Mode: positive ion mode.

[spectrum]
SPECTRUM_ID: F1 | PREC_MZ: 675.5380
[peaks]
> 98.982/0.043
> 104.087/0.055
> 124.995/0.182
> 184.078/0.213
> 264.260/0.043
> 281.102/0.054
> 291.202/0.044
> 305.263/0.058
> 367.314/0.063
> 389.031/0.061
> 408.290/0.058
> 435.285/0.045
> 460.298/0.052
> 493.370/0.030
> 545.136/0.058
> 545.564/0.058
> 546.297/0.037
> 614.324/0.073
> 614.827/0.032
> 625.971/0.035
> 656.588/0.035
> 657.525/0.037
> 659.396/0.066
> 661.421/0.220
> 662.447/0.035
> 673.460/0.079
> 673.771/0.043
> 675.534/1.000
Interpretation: Ion formula probably C37H76N2O6P+. RT = 24.2 min

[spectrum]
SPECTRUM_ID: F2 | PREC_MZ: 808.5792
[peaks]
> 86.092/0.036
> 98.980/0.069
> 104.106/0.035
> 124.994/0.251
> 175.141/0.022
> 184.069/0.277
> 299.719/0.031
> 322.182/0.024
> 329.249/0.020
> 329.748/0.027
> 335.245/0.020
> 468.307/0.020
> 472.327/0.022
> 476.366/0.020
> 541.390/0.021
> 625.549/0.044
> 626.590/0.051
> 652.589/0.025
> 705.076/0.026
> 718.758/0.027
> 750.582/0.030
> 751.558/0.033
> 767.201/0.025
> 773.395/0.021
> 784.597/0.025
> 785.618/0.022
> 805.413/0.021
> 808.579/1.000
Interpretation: Ion formula probably C46H83NO8P+. RT = 23.8 min

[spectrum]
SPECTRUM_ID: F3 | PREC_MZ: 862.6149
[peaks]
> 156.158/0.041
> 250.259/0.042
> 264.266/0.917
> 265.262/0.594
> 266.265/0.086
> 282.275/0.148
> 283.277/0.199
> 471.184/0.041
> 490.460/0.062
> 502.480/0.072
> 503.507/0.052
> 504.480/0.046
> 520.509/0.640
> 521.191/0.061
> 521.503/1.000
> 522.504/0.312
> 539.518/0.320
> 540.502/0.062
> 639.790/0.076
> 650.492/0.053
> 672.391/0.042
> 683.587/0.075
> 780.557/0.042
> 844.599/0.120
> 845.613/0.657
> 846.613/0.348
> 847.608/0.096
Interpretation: The ion is C46H88NO13+. RT = 24.0 min

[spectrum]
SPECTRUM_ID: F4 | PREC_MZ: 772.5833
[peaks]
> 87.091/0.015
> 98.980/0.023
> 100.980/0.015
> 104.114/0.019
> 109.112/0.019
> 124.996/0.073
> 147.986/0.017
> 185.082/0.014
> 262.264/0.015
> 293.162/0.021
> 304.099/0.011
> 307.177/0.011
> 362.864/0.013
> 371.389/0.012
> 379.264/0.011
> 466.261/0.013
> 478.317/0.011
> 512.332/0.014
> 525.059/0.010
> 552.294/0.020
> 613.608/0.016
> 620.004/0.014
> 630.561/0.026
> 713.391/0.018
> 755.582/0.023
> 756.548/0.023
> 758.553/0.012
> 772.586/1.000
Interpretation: Ion formula probably C43H83NO8P+. RT = 23.7 min

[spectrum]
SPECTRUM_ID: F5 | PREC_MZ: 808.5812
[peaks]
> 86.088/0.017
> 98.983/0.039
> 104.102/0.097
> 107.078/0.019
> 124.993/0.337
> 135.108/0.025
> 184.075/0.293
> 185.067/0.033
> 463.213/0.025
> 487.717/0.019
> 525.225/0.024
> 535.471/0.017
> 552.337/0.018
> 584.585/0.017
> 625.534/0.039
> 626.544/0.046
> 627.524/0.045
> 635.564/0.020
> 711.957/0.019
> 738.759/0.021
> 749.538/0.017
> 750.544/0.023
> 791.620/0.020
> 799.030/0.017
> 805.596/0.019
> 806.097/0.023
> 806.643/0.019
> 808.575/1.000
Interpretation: The ion is C44H84NNaO8P+. This ion alone may not settle the call. RT = 23.4 min

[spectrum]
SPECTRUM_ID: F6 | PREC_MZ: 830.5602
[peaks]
> 104.102/0.157
> 105.055/0.140 [C4H9O3+]
> 146.980/0.144
> 283.167/0.216
> 283.990/0.381
> 387.086/0.174
> 403.035/0.203
> 442.249/0.203
> 454.166/0.144
> 469.296/0.161 [C29H41O5+]
> 506.338/0.208
> 517.241/0.186
> 542.328/0.148
> 595.410/0.148
> 625.484/0.144
> 636.460/0.174
> 647.617/0.169
> 648.448/0.195
> 652.576/0.496
> 674.426/0.335
> 694.432/0.161
> 747.375/0.140
> 759.549/0.161
> 771.486/0.301 [C43H73NaO8P+ (C3H9N lost)]
> 772.478/0.288
> 773.526/0.161
> 827.645/0.144
> 830.562/1.000 [C46H82NNaO8P+ (precursor)]
Interpretation: A weak lead: PC 38:5, C46H82NO8P, [M+Na]+. This ion alone may not settle the call. (p = 0.57). RT = 23.6 min

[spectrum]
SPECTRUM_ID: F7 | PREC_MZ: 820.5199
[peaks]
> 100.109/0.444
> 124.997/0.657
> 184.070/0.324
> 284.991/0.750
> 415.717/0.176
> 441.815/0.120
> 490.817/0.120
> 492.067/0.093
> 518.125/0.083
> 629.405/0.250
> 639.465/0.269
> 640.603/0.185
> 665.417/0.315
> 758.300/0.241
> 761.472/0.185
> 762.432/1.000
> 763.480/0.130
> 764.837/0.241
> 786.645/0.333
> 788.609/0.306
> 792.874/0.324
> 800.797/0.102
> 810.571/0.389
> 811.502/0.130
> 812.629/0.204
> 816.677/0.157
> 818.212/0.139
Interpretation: Ion formula probably C44H80KNO8P+. This ion alone may not settle the call. RT = 22.5 min

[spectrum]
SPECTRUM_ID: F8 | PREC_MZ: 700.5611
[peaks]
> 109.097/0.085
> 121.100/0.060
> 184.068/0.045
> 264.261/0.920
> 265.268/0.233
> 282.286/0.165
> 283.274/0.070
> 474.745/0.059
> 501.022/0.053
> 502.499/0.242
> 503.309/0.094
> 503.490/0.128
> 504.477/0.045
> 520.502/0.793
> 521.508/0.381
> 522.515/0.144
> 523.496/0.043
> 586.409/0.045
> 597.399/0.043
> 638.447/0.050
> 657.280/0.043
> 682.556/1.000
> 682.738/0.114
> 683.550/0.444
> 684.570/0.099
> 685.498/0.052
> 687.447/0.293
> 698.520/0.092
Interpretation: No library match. Formula: undetermined. Neutral losses: H2O to 682.556, C6H12O6 to 520.502. RT = 24.9 min

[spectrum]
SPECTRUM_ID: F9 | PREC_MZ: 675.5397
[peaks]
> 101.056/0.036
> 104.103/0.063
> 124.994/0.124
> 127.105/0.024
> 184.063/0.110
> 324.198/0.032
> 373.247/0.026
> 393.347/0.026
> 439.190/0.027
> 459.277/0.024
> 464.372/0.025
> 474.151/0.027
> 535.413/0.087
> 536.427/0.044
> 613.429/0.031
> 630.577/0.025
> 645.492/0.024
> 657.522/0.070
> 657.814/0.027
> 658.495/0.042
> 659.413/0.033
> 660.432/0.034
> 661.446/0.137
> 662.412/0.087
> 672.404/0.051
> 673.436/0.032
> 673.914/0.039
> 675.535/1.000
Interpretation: Ion formula probably C37H76N2O6P+. This scan alone may not settle the call. RT = 24.7 min

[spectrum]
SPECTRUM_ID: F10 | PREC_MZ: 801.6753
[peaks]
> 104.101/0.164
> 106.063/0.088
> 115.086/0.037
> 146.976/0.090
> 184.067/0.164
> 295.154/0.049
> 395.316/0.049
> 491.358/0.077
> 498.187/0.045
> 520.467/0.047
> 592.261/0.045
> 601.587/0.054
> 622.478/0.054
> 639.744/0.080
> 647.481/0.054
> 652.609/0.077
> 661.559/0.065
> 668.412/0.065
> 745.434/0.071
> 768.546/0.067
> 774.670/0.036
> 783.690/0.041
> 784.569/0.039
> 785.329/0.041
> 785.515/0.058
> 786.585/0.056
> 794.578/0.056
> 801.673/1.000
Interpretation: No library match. Formula: undetermined. Neutral losses: HCN to 774.670. Fragments with one fitting formula: 115.086 C5H11N2O+. RT = 23.5 min

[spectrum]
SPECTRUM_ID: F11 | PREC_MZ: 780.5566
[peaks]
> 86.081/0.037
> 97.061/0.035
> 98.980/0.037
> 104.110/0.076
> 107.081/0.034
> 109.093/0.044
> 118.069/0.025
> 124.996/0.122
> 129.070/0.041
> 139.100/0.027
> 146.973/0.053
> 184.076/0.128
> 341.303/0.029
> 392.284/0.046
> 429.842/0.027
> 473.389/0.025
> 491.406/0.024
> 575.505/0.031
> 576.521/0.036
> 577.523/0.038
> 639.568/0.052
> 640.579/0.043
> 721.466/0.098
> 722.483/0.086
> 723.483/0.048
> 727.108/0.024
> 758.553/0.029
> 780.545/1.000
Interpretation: Ion formula probably C44H79NO8P+. This scan alone may not settle the call. RT = 23.8 min

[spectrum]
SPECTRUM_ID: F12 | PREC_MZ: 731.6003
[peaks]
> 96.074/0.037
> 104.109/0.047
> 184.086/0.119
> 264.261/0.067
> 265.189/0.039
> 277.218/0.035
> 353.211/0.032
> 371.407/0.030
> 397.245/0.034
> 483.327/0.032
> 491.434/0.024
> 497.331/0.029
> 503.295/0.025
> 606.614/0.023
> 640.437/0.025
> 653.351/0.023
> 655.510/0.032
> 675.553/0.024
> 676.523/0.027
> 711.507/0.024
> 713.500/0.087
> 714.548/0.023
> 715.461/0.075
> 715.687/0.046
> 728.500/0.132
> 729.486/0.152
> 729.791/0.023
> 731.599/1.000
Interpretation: Ion formula probably C41H84N2O6P+. This scan alone may not settle the call. RT = 24.5 min

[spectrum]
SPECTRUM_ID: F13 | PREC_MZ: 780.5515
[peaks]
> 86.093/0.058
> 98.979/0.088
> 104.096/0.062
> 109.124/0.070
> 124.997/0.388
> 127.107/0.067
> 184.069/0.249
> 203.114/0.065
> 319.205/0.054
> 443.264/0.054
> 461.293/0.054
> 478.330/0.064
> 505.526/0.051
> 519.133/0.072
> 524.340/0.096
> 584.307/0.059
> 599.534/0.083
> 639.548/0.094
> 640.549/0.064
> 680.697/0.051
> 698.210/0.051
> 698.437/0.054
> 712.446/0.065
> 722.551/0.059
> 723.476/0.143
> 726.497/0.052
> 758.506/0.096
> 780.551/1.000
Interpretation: Ion formula probably C44H79NO8P+. RT = 23.8 min

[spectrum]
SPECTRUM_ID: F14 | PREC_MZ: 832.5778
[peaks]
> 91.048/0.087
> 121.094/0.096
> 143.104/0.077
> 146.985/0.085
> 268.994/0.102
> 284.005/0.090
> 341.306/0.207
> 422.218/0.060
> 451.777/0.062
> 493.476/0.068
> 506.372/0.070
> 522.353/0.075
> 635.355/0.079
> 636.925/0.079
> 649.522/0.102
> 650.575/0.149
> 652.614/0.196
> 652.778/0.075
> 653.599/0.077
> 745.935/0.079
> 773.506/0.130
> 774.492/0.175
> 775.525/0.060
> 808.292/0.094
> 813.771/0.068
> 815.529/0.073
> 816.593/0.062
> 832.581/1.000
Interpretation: The ion is C46H84NNaO8P+. This ion alone may not settle the call. RT = 22.8 min

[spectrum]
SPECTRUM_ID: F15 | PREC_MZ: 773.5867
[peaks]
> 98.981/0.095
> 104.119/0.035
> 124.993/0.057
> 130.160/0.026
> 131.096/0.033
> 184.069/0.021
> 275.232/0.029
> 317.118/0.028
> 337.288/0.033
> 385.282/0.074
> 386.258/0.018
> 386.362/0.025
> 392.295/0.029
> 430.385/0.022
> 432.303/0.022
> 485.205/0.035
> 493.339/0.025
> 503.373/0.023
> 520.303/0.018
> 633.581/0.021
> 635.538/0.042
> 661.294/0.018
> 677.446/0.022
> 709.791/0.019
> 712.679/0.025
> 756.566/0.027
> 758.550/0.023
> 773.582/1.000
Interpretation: Ion formula probably C43H83NO8P+. The selected precursor is its M+1 isotope peak. RT = 23.6 min

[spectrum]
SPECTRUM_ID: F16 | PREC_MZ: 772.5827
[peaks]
> 48.908/0.038
> 95.075/0.037
> 101.055/0.041
> 109.096/0.047
> 123.119/0.038
> 124.988/0.068
> 133.094/0.040
> 184.070/0.102
> 305.994/0.037
> 307.259/0.036
> 337.211/0.032 [C16H34O5P+]
> 342.347/0.040
> 412.123/0.038
> 482.361/0.034 [C24H53NO6P+]
> 500.269/0.032
> 586.401/0.031
> 612.197/0.032
> 630.535/0.036
> 632.536/0.050 [C36H75NO5P+]
> 644.441/0.057
> 649.506/0.037
> 651.417/0.038
> 661.982/0.035
> 703.528/0.035 [C39H76O8P+ (C4H7N lost)]
> 756.560/0.199
> 757.554/0.188
> 758.571/0.067 [C42H81NO8P+ (CH2 lost)]
> 772.587/1.000 [C43H83NO8P+ (precursor)]
Interpretation: Ion formula probably C43H83NO8P+. (p = 0.74). RT = 24.2 min

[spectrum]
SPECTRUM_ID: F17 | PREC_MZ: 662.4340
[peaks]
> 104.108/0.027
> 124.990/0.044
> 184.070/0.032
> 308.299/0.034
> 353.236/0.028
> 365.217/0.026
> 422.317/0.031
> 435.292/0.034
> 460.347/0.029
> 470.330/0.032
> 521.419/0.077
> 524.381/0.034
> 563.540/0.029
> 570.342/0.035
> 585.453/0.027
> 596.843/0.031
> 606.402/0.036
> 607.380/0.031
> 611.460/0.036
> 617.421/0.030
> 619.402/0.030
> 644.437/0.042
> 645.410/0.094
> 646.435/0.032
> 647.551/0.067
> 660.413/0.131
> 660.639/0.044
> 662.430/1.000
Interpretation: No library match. Candidate ion formulas, none certain: C36H60N3O8+, score 0.23. Neutral losses: NH3 to 645.410, C2H8NO4P to 521.419. Fragments with one fitting formula: 104.108 C5H14NO+. RT = 23.6 min

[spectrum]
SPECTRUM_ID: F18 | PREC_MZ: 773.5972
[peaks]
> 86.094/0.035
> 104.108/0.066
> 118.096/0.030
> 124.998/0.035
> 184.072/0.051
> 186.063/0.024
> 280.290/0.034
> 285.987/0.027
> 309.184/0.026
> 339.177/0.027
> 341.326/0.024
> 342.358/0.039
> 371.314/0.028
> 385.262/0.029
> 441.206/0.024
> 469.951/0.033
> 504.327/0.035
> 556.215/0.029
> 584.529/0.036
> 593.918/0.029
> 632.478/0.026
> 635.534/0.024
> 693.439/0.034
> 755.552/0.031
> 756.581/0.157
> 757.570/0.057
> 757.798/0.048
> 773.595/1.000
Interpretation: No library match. Formula: undetermined. Fragments with one fitting formula: 118.096 C4H12N3O+, 104.108 C5H14NO+. RT = 23.0 min

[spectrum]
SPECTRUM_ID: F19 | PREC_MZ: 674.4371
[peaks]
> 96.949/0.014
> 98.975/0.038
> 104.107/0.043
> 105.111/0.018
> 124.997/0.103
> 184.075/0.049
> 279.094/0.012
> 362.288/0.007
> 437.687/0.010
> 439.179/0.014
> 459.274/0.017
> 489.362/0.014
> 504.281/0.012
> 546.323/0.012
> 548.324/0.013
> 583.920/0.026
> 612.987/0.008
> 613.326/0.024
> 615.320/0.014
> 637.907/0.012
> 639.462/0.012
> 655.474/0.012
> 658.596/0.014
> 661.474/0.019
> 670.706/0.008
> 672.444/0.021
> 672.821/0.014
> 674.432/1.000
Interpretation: Ion formula probably C35H65NO9P+. RT = 22.4 min

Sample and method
Organism or sample type: Homo sapiens
MS platform: micrOTOF-Q II
Clinical group: COVID-19 (SARS-CoV-2), hospitalized
Material: blood
Extract: acetonitrile-methanol (1:1)
Method: reverse phase C18, ESI positive, micrOTOF-Q II
Data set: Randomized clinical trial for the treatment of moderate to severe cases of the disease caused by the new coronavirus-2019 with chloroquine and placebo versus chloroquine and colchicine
